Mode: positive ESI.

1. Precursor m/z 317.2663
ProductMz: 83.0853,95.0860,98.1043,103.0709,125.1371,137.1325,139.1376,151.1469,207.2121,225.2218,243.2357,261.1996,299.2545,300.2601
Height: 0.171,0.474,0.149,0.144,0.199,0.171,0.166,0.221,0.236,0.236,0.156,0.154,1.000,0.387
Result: A weak lead: MG 15:0, C18H36O4, [M+H]+. Confidence 0.65. RT 6.7 min.
Peak formulas, by exact mass: 299.2545 C18H35O3+; 225.2218 C15H29O+; 207.2121 C15H27+; 151.1469 C11H19+; 137.1325 C10H17+; 95.0860 C7H11+; 83.0853 C6H11+

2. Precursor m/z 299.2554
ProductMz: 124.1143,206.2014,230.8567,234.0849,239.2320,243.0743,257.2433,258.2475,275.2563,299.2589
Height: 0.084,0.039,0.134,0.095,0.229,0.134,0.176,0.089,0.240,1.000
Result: Tentative composition C18H35O3+. A better scan would help confirm this. RT 6.7 min.

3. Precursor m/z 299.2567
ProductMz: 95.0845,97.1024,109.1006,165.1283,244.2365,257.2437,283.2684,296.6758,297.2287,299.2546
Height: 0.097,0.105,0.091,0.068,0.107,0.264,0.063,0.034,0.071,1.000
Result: Tentative composition C18H35O3+. A better scan would help confirm this. Confidence 0.83. RT 6.8 min.
Peak formulas, by exact mass: 299.2546 C18H35O3+ (precursor); 257.2437 C16H33O2+; 109.1006 C8H13+; 97.1024 C7H13+; 95.0845 C7H11+

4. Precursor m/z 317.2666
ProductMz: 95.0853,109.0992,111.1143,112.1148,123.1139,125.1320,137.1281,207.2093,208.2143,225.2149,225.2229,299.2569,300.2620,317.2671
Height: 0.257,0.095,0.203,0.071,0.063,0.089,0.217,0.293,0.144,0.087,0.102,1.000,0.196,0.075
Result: Likely formula C18H36O4 ([M+H]+, ion C18H37O4+). Class: Glycerolipids. Confidence 0.95. RT 6.8 min.
Peak formulas, by exact mass: 317.2671 C18H37O4+ (precursor); 299.2569 C18H35O3+; 225.2229 C15H29O+; 207.2093 C15H27+; 125.1320 C9H17+; 109.0992 C8H13+; 95.0853 C7H11+

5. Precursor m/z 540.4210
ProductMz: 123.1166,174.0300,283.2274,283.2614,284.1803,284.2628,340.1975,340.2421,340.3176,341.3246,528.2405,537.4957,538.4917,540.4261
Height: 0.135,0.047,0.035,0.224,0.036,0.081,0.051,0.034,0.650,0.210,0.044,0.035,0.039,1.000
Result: Likely formula C31H57NO6 ([M+H]+, ion C31H58NO6+). Class: Fatty Acyls. Confidence 0.79. RT 6.8 min.
Chance of each structure for C31H57NO6 [M+H]+: CCCCCCCCCCCCCCCC(=O)OCCN1C(C)(C)CC(OC(=O)CCC(=O)O)CC1(C)C (in silico): 0.23; none of these: 0.77
Peak formulas, by exact mass: 540.4261 C31H58NO6+ (precursor); 340.3176 C21H42NO2+; 283.2614 C18H35O2+; 283.2274 C17H31O3+; 123.1166 C9H15+

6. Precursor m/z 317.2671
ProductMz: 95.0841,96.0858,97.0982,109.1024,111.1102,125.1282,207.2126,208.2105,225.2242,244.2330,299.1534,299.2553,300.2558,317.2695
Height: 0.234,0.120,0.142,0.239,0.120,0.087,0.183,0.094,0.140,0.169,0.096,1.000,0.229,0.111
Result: Likely the lipid MG 15:0 (C18H36O4, [M+H]+). A better scan would help confirm this. Confidence 0.73. RT 6.8 min.
Peak formulas, by exact mass: 317.2695 C18H37O4+ (precursor); 299.2553 C18H35O3+; 109.1024 C8H13+; 95.0841 C7H11+

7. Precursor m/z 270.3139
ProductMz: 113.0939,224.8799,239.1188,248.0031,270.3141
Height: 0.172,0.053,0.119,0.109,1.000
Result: Tentative composition C18H40N+. RT 6.8 min.

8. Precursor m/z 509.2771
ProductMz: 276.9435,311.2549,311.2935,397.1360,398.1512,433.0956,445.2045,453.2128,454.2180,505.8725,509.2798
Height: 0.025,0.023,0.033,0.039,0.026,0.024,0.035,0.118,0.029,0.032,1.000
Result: Tentative composition C29H43NaO4P+. This ion alone may not settle the call. RT 6.9 min.

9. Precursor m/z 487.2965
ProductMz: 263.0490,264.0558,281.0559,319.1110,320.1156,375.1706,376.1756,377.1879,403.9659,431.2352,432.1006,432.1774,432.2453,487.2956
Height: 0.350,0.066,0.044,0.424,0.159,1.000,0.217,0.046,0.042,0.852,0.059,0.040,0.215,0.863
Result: Tentatively CC(C)(C)c1cc2c(c(C(C)(C)C)c1)OP(=O)(O)Oc1c(cc(C(C)(C)C)cc1C(C)(C)C)C2 (C29H43O4P, [M+H]+). Class: Organic phosphoric acids and derivatives. Confidence 0.55. RT 6.9 min.
Chance of each structure for C29H43O4P [M+H]+: CC(C)(C)c1cc2c(c(C(C)(C)C)c1)OP(=O)(O)Oc1c(cc(C(C)(C)C)cc1C(C)(C)C)C2: 0.55; COP1(=O)Oc2c(cc(C(C)(C)C)cc2C(C)(C)C)-c2cc(C(C)(C)C)cc(C(C)(C)C)c2O1: 0.03; CC(C)(C)c1cc(C(C)(C)C)c2cc1Cc1cc(c(C(C)(C)C)cc1C(C)(C)C)OP(=O)(O)O2: 0.03; none of these: 0.39
Peak formulas, by exact mass: 487.2956 C29H44O4P+ (precursor); 431.2352 C25H36O4P+; 377.1879 C21H30O4P+; 375.1706 C21H28O4P+; 319.1110 C17H20O4P+

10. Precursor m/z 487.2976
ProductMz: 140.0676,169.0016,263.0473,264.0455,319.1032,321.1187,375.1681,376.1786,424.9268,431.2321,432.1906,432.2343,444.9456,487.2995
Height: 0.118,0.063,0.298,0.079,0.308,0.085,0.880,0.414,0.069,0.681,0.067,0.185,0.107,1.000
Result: Tentative composition C29H44O4P+. A better scan would help confirm this. Confidence 0.77. RT 6.9 min.
Chance of each structure for C29H43O4P [M+H]+: CC(C)(C)c1cc2c(c(C(C)(C)C)c1)OP(=O)(O)Oc1c(cc(C(C)(C)C)cc1C(C)(C)C)C2: 0.31; none of these: 0.69
Peak formulas, by exact mass: 487.2995 C29H44O4P+ (precursor); 431.2321 C25H36O4P+; 375.1681 C21H28O4P+

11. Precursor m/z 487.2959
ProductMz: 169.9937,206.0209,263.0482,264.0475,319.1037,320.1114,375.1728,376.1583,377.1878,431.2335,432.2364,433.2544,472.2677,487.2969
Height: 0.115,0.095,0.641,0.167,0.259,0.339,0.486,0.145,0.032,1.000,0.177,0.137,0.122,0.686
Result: Likely formula C29H43O4P ([M+H]+, ion C29H44O4P+). RT 7.0 min.

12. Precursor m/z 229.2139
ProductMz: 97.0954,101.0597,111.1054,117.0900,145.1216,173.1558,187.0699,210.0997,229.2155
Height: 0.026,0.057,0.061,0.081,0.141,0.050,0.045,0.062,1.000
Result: Tentative composition C14H29O2+. Confidence 0.66. RT 7.0 min.
Chance of each structure for C14H28O2 [M+H]+: Hexyl octanoate, CCCCCCCC(=O)OCCCCCC: 0.49; none of these: 0.51
Peak formulas, by exact mass: 229.2155 C14H29O2+ (precursor); 145.1216 C8H17O2+; 117.0900 C6H13O2+; 101.0597 C5H9O2+

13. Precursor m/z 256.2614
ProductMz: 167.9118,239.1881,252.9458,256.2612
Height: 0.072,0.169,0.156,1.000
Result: Tentative composition C16H34NO+. RT 7.0 min.

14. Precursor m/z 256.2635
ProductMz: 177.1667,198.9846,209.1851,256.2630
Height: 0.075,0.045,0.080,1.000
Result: Tentative composition C16H34NO+. RT 7.1 min.

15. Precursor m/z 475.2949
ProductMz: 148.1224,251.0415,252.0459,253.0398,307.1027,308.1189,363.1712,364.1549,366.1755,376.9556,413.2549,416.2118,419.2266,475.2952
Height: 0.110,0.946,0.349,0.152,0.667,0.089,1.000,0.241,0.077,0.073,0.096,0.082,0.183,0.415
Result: Tentative composition C28H44O4P+. A better scan would help confirm this. Much of the strong signal is not assigned to this ion. RT 7.1 min.

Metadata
Species: Staphylococcus aureus
Mass spectrometer: maXis
Sample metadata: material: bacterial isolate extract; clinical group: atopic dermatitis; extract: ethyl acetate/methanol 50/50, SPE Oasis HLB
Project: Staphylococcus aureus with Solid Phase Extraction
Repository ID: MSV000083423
